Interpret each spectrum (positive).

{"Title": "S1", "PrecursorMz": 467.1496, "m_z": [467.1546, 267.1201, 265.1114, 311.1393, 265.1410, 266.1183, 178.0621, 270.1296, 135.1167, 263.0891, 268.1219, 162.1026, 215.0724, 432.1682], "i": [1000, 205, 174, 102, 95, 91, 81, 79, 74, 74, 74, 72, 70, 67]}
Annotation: By mass alone: 162.1026 C9H12N3+, 135.1167 C10H15+. tR 88 s.

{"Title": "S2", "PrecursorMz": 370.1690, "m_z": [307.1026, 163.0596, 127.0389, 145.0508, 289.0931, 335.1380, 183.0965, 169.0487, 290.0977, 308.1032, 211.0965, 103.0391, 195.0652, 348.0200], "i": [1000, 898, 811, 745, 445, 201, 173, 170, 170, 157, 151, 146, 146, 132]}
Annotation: By mass alone: 163.0596 C6H11O5+, 145.0508 C7H5N4+, 127.0389 C6H7O3+, 103.0391 C4H7O3+. Often a marker: 163.0596 (hexose oxonium); isomers are possible. tR 65 s.

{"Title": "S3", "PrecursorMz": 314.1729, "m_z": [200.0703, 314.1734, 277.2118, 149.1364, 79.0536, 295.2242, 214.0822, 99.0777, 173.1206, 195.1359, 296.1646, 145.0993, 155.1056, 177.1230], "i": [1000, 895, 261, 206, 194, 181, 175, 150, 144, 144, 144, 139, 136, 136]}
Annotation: Composition C17H25NNaO3+; not identified further. Another ion of the same compound would help confirm this. Some main peaks are unassigned, so the spectrum may be mixed. tR 310 s.

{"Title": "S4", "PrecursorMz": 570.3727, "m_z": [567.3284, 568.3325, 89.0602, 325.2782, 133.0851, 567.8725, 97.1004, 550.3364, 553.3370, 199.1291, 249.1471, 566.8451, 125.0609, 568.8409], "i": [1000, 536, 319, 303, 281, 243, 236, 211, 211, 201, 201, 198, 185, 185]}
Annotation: Not annotated. tR 316 s.

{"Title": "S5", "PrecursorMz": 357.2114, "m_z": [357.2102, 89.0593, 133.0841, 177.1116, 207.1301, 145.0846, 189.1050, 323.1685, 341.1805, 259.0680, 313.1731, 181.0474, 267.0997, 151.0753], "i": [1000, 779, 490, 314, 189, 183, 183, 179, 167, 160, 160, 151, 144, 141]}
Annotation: Ion formula probably C15H33O9+. Another ion of the same compound would help confirm this. Some main peaks are unassigned, so the spectrum may be mixed. tR 116 s.

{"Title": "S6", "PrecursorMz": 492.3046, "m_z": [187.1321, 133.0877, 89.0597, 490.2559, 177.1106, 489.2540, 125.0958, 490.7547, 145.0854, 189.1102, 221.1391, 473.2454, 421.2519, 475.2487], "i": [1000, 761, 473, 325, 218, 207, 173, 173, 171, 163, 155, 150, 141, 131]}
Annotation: By mass alone: 145.0854 C7H13O3+, 125.0958 C8H13O+, 89.0597 C4H9O2+. Often a marker: 89.0597 (polyethylene glycol unit); isomers are possible. tR 225 s.

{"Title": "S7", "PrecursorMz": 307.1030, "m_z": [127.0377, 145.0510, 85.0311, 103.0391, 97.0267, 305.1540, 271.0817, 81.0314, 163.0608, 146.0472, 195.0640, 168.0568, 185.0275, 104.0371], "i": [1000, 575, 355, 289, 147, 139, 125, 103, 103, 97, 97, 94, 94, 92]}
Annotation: Ion formula probably C12H19O9+. tR 63 s.

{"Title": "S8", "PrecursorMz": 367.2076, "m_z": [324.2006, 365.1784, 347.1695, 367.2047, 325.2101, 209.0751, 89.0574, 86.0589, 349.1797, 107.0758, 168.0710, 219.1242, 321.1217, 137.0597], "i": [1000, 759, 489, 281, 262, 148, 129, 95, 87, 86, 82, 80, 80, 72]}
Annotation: Precursor loses HNCO to 324.2006. By mass alone: 137.0597 C8H9O2+. tR 112 s.

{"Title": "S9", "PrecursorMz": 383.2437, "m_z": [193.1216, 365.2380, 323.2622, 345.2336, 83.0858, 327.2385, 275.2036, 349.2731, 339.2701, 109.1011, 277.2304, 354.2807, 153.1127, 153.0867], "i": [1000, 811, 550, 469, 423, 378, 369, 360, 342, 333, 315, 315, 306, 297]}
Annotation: By mass alone: 109.1011 C8H13+, 83.0858 C6H11+. tR 314 s.

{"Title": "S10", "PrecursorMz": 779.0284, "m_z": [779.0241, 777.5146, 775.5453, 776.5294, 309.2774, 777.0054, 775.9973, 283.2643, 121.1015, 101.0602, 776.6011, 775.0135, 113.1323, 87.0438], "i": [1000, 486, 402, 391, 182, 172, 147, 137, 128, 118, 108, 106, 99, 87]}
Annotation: By mass alone: 121.1015 C9H13+, 113.1323 C8H17+, 87.0438 C4H7O2+. tR 511 s.

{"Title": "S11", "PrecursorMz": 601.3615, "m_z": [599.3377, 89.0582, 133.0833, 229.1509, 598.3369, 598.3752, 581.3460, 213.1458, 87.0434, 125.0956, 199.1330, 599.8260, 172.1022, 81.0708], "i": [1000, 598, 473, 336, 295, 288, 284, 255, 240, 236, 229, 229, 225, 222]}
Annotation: By mass alone: 125.0956 C8H13O+. tR 249 s.

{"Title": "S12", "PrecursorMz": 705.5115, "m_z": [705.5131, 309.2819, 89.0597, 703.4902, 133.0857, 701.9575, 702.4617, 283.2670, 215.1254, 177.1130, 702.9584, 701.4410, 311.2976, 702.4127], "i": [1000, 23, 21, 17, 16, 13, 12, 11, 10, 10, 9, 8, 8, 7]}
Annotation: By mass alone: 89.0597 C4H9O2+. Often a marker: 89.0597 (polyethylene glycol unit); isomers are possible. tR 440 s.

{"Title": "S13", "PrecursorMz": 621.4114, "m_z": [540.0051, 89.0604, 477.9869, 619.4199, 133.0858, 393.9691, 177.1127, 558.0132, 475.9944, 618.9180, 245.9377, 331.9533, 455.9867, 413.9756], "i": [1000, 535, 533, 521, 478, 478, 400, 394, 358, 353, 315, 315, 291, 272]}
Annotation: Unassigned. tR 409 s.

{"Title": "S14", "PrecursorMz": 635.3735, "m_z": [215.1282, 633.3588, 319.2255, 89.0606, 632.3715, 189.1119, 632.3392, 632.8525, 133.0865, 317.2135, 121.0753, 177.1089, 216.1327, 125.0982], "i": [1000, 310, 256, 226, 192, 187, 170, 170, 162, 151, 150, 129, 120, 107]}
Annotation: Ion formula probably C35H51N6O3S+. This spectrum alone may not be enough to confirm it. tR 277 s.
Assigned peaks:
  121.0753 C7H9N2+
  215.1282 C12H15N4+
Ranked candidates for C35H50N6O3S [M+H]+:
  40% CC(C)c1nc(CN(C)C(=O)NC(CCN2CCOCC2)C(=O)NC(CCC(N)Cc2ccccc2)Cc2ccccc2)cs1
  60% something else

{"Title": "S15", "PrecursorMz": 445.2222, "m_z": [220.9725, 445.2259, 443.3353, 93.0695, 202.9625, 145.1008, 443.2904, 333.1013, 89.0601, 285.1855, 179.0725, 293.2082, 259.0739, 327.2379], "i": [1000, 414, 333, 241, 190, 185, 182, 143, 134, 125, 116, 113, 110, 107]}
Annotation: By mass alone: 145.1008 C11H13+, 93.0695 C7H9+. tR 336 s.

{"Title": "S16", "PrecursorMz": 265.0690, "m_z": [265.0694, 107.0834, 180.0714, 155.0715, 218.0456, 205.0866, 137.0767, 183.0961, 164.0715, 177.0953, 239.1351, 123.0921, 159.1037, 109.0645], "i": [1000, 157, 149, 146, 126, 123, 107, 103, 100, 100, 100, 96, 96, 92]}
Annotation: Ion formula probably C11H14NaO6+. Another ion of the same compound would help confirm this. tR 69 s.

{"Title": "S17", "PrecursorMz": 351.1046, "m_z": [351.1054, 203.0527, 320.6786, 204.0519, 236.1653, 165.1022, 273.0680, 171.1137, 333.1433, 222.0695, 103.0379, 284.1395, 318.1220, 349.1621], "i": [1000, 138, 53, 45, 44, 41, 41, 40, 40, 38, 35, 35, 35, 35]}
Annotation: By mass alone: 165.1022 C9H13N2O+. tR 117 s.

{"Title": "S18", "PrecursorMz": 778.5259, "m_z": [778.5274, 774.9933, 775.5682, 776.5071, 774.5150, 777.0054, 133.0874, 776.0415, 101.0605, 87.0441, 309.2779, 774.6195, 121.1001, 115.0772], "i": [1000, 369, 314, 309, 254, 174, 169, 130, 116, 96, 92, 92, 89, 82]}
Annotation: By mass alone: 87.0441 C4H7O2+. tR 512 s.

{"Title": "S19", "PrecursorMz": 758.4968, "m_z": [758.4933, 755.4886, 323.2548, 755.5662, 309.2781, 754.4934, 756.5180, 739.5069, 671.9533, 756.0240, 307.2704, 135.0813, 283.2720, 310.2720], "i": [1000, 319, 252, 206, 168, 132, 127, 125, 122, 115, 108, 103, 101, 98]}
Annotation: Unknown. tR 539 s.
